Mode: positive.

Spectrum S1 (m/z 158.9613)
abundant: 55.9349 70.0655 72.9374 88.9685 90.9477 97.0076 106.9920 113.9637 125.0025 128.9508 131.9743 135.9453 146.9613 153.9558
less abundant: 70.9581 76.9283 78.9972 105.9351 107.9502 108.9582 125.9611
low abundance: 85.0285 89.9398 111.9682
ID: Likely inorganic or metal-containing ion. Confidence 0.80. Retention 34 s.

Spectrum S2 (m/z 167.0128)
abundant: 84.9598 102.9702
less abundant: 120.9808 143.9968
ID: Likely inorganic or metal-containing ion. Confidence 0.80. Retention 36 s.

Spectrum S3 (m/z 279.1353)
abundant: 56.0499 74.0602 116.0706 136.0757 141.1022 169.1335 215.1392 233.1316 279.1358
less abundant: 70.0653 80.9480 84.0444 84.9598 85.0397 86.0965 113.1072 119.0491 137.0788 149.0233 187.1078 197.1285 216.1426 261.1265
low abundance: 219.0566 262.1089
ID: Ion C14H19N2O4+, likely [M+H]+ of C14H18N2O4; structure open. Confidence 0.71. Retention 38 s.
Assigned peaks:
- 279.1358: C14H19N2O4+ precursor
- 197.1285: C10H17N2O2+
- 187.1078: C8H15N2O3+
- 149.0233: C8H5O3+
- 141.1022: C7H13N2O+
- 136.0757: C8H10NO+
- 119.0491: C8H7O+
- 116.0706: C5H10NO2+
- 113.1072: C6H13N2+
- 86.0965: C5H12N+
- 85.0397: C3H5N2O+
- 84.0444: C4H6NO+
- 74.0602: C3H8NO+
- 70.0653: C4H8N+
- 56.0499: C3H6N+

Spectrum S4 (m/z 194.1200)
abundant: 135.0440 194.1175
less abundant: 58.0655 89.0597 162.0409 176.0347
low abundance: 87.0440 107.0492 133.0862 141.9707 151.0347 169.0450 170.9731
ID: Ion C11H16NO2+, likely [M+H]+ of C11H15NO2; structure open. Confidence 0.81. Retention 39 s.
Possible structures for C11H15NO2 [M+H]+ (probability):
- Butyl 4-aminobenzoate, CCCCOC(=O)c1ccc(N)cc1 0.20
- pentyl pyridine-4-carboxylate, CCCCCOC(=O)c1ccncc1 0.04
- not listed 0.76
Assigned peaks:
- 194.1175: C11H16NO2+ precursor
- 135.0440: C8H7O2+
- 107.0492: C7H7O+
- 87.0440: C4H7O2+
- 58.0655: C3H8N+

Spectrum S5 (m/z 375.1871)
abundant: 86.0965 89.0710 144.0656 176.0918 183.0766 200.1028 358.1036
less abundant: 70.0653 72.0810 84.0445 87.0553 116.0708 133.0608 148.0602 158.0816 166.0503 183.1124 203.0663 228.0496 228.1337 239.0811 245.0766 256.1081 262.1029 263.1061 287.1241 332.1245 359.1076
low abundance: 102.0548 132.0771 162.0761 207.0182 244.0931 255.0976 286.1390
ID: Ion C15H27N4O7+, likely [M+H]+ of C15H26N4O7; structure open. Confidence 0.97. Retention 40 s.
Assigned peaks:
- 287.1241: C12H19N2O6+
- 262.1029: C9H16N3O6+
- 256.1081: C14H14N3O2+
- 245.0766: C9H13N2O6+
- 228.1337: C10H18N3O3+
- 228.0496: C9H10NO6+
- 203.0663: C7H11N2O5+
- 200.1028: C8H14N3O3+
- 183.1124: C9H15N2O2+
- 183.0766: C8H11N2O3+
- 176.0918: C7H14NO4+
- 166.0503: C8H8NO3+
- 158.0816: C7H12NO3+
- 148.0602: C5H10NO4+
- 144.0656: C6H10NO3+
- 133.0608: C4H9N2O3+
- 116.0708: C5H10NO2+
- 89.0710: C3H9N2O+
- 87.0553: C3H7N2O+
- 86.0965: C5H12N+
- 84.0445: C4H6NO+
- 72.0810: C4H10N+
- 70.0653: C4H8N+

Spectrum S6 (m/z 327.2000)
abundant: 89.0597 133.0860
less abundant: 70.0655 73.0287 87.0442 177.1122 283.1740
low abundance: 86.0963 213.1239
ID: [M+H]+ of C14H30O8, probably heptaethylene glycol, OCCOCCOCCOCCOCCOCCOCCO. Confidence 0.73. Retention 41 s.
Possible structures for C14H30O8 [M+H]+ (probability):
- heptaethylene glycol, OCCOCCOCCOCCOCCOCCOCCO 0.73
- not listed 0.27
Assigned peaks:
- 283.1740: C12H27O7+
- 177.1122: C8H17O4+
- 133.0860: C6H13O3+
- 89.0597: C4H9O2+
- 87.0442: C4H7O2+
- 73.0287: C3H5O2+

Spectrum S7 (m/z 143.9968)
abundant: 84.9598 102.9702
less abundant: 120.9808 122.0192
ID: Likely inorganic or metal-containing ion. Confidence 0.80. Retention 42 s.

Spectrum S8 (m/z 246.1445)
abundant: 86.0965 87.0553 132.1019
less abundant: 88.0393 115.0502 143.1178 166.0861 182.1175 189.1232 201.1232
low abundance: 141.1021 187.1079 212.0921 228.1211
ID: [M+H]+ of C10H19N3O4; a weak lead is Gly-Gly-Leu, CC(C)CC(NC(=O)CNC(=O)CN)C(=O)O or something close to it. Confidence 0.60. Retention 43 s.
Possible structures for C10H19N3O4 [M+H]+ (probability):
- Gly-Gly-Leu, CC(C)CC(NC(=O)CNC(=O)CN)C(=O)O 0.60
- Gly-Gly-Ile, CCC(C)C(NC(=O)CNC(=O)CN)C(=O)O 0.04
- not listed 0.36
Assigned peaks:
- 201.1232: C9H17N2O3+
- 189.1232: C8H17N2O3+
- 187.1079: C8H15N2O3+
- 166.0861: C9H12NO2+
- 143.1178: C7H15N2O+
- 132.1019: C6H14NO2+
- 115.0502: C4H7N2O2+
- 88.0393: C3H6NO2+
- 87.0553: C3H7N2O+
- 86.0965: C5H12N+

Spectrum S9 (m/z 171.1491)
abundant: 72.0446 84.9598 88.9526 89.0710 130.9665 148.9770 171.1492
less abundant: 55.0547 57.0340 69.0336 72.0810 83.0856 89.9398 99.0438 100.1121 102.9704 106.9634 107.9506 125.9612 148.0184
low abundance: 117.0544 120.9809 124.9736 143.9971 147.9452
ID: Tentative composition C9H19N2O+. Much of the strong signal is not assigned to this ion. Retention 44 s.

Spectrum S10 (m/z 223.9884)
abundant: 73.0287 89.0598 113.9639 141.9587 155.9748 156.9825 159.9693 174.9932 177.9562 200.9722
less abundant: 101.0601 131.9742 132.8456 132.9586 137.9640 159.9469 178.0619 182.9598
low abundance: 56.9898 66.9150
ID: Likely inorganic or metal-containing ion. Confidence 0.80. Retention 45 s.

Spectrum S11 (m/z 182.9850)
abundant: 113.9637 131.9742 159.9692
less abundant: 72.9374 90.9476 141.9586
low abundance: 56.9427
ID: Likely inorganic or metal-containing ion. Confidence 0.80. Retention 46 s.

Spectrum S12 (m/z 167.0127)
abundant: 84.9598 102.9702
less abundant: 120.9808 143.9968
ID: Likely inorganic or metal-containing ion. Confidence 0.80. Retention 47 s.

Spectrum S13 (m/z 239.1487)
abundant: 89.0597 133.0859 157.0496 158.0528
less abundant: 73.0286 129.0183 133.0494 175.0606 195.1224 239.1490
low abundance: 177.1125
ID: Tentatively pentaethylene glycol, OCCOCCOCCOCCOCCO (C10H22O6, [M+H]+). Class: Organooxygen compounds. Confidence 0.55. Retention 47 s.
Possible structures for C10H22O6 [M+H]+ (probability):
- pentaethylene glycol, OCCOCCOCCOCCOCCO 0.55
- not listed 0.45
Assigned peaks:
- 239.1490: C10H23O6+ precursor
- 195.1224: C8H19O5+
- 177.1125: C8H17O4+
- 133.0859: C6H13O3+
- 89.0597: C4H9O2+
- 73.0286: C3H5O2+

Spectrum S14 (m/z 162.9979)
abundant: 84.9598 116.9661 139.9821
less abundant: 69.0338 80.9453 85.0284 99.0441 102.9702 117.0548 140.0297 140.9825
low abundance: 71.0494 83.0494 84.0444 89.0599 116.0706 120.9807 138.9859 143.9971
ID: Likely inorganic or metal-containing ion. This scan alone may not settle the call. Confidence 0.78. Retention 47 s.

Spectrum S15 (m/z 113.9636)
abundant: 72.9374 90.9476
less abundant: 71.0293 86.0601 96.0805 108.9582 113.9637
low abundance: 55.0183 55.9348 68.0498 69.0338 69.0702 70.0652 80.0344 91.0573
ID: Probably not a sample metabolite as such: iron adduct ion, FeC2H4NO+. Confidence 0.97. Retention 48 s.

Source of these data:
Source given for the study: environmental samples
Mass spectrometer: Q Exactive
Study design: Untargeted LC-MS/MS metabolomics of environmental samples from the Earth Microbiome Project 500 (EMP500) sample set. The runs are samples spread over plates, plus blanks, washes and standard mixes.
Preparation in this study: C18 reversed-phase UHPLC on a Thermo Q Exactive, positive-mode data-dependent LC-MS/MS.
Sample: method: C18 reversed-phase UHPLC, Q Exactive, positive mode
Study: EMP 500 Metabolomics
Keywords: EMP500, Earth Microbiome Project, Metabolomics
